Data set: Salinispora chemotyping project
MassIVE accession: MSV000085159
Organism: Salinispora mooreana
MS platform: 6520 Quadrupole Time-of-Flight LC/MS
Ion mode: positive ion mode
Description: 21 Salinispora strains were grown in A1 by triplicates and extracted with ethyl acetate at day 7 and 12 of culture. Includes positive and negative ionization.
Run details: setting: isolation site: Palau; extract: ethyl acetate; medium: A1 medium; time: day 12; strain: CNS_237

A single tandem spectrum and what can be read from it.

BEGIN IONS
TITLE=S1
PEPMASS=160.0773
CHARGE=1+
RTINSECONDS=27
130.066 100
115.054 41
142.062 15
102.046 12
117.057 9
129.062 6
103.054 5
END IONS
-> Best ion formula, uncertain: C10H10NO+. A better scan would help confirm this.
